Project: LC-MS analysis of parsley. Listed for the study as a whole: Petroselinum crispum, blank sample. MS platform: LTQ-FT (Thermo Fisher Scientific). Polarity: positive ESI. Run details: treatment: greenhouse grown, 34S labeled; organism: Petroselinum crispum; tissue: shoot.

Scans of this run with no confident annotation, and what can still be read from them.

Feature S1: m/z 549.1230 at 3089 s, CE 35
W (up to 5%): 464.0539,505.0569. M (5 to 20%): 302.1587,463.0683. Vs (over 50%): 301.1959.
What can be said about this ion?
[M+H]+ of C25H24O14; a weak lead is Chrysoeriol 7-O-(6''-malonyl-glucoside), COc1cc(-c2cc(=O)c3c(O)cc(OC4OC(COC(=O)CC(=O)O)C(O)C(O)C4O)cc3o2)ccc1O or something close to it. This scan alone may not settle the call.
Structure candidates, most likely first: 0.13 Peonidin 3-(6''-malonyl-glucoside), COc1cc(-c2[o+]c3cc(O)cc(O)c3cc2OC2OC(COC(=O)CC(=O)O)C(O)C(O)C2O)ccc1O as [M]+; 0.07 Chrysoeriol 7-O-(6''-malonyl-glucoside), COc1cc(-c2cc(=O)c3c(O)cc(OC4OC(COC(=O)CC(=O)O)C(O)C(O)C4O)cc3o2)ccc1O as [M+H]+; 0.05 Luteolin 4'-methyl ether 7-(6''-malonylglucoside), COc1ccc(-c2cc(=O)c3c(O)cc(OC4OC(COC(=O)CC(=O)O)C(O)C(O)C4O)cc3o2)cc1O as [M+H]+; 0.75 something else

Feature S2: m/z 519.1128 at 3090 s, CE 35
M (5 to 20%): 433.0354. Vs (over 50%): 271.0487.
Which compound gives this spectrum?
Ion formula C24H23O13+; adduct and structure open. This scan alone may not settle the call. Much of the strong signal is not assigned to this ion.

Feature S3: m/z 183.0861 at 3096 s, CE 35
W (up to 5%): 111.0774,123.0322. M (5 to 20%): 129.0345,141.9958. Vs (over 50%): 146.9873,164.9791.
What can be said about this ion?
Tentative composition C6H15O6+. This scan alone may not settle the call. Much of the strong signal is not assigned to this ion. The spectrum may be mixed.

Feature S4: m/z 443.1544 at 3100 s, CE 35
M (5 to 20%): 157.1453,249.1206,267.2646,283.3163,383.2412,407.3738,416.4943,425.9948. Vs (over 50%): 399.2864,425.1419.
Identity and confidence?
Tentative composition C20H27O11+. This ion alone may not settle the call. Much of the strong signal is not assigned to this ion.

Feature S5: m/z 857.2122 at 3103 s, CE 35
W (up to 5%): 321.1023 [C9H21O12+],475.1480,587.1669,609.2110 [C36H33O9+],703.1245,771.0659. M (5 to 20%): 433.1534,651.1186 [C28H27O18+]. Vs (over 50%): 271.0609 [C15H11O5+],519.0807 [C16H23O19+].
Which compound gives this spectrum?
Tentative composition C40H41O21+. This scan alone may not settle the call.

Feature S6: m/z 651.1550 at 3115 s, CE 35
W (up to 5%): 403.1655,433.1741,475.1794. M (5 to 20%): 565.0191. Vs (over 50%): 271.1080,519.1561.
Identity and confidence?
Ion formula C29H31O17+; adduct and structure open. This scan alone may not settle the call. Much of the strong signal is not assigned to this ion.

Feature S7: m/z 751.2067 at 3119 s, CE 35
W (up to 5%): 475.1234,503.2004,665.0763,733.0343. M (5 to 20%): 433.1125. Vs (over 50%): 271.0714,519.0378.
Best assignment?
Formula candidates: C28H40N4O18P+ 0.18.

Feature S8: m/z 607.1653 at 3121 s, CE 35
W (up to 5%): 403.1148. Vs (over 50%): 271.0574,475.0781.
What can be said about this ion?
Ion formula C28H31O15+; adduct and structure open. This scan alone may not settle the call. Much of the strong signal is not assigned to this ion.

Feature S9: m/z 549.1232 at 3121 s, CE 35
W (up to 5%): 463.0562. Vs (over 50%): 301.0778 [C9H17O11+].
Which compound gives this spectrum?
[M+H]+ of C25H24O14; probably Chrysoeriol 7-O-(6''-malonyl-glucoside), COc1cc(-c2cc(=O)c3c(O)cc(OC4OC(COC(=O)CC(=O)O)C(O)C(O)C4O)cc3o2)ccc1O or a near isomer. This scan alone may not settle the call.
Structure candidates, most likely first: 0.12 Chrysoeriol 7-O-(6''-malonyl-glucoside), COc1cc(-c2cc(=O)c3c(O)cc(OC4OC(COC(=O)CC(=O)O)C(O)C(O)C4O)cc3o2)ccc1O as [M+H]+; 0.04 Peonidin 3-(6''-malonyl-glucoside), COc1cc(-c2[o+]c3cc(O)cc(O)c3cc2OC2OC(COC(=O)CC(=O)O)C(O)C(O)C2O)ccc1O as [M]+; 0.03 Luteolin 4'-methyl ether 7-(6''-malonylglucoside), COc1ccc(-c2cc(=O)c3c(O)cc(OC4OC(COC(=O)CC(=O)O)C(O)C(O)C4O)cc3o2)cc1O as [M+H]+; 0.81 something else

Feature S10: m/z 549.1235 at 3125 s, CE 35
W (up to 5%): 463.0975. Vs (over 50%): 301.0909 [C13H17O8+].
What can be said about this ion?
[M+H]+ of C25H24O14; a weak lead is Luteolin 4'-methyl ether 7-(6''-malonylglucoside), COc1ccc(-c2cc(=O)c3c(O)cc(OC4OC(COC(=O)CC(=O)O)C(O)C(O)C4O)cc3o2)cc1O or something close to it. This scan alone may not settle the call.
Structure candidates, most likely first: 0.16 Luteolin 4'-methyl ether 7-(6''-malonylglucoside), COc1ccc(-c2cc(=O)c3c(O)cc(OC4OC(COC(=O)CC(=O)O)C(O)C(O)C4O)cc3o2)cc1O as [M+H]+; 0.05 Chrysoeriol 7-O-(6''-malonyl-glucoside), COc1cc(-c2cc(=O)c3c(O)cc(OC4OC(COC(=O)CC(=O)O)C(O)C(O)C4O)cc3o2)ccc1O as [M+H]+; 0.04 Peonidin 3-(6''-malonyl-glucoside), COc1cc(-c2[o+]c3cc(O)cc(O)c3cc2OC2OC(COC(=O)CC(=O)O)C(O)C(O)C2O)ccc1O as [M]+; 0.75 something else

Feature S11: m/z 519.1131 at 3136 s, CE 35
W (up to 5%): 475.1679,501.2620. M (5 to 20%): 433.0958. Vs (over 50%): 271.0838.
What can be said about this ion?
Tentative composition C24H23O13+. May be an in-source fragment.

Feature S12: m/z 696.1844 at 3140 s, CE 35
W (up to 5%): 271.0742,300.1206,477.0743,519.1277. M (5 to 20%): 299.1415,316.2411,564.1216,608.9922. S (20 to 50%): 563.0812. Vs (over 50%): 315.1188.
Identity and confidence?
Tentative composition C31H35O18+. The selected precursor is its M+1 isotope peak.

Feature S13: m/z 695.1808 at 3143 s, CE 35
W (up to 5%): 300.2541,477.0759,519.0998,564.1308. M (5 to 20%): 299.1097,316.1093,609.0476. S (20 to 50%): 563.0969. Vs (over 50%): 315.1580 [C19H23O4+].
Annotation?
Ion formula C31H35O18+; adduct and structure open. This scan alone may not settle the call.

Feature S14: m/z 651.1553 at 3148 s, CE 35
W (up to 5%): 403.1903,475.2405. M (5 to 20%): 433.0152,565.1594. Vs (over 50%): 271.0596 [C15H11O5+],519.1157 [C24H23O13+].
What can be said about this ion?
C29H31O17+; most likely C29H30O17 as [M+H]+. No structure assigned.

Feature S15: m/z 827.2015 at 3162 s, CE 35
W (up to 5%): 291.1779,313.1576,475.0442,557.1364,579.1376,651.1506,741.0311. M (5 to 20%): 433.0373. Vs (over 50%): 271.1116 [C20H15O+],519.0618 [C19H19O17+].
Which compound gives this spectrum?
C39H39O20+; most likely C39H38O20 as [M+H]+. No structure assigned. This scan alone may not settle the call.
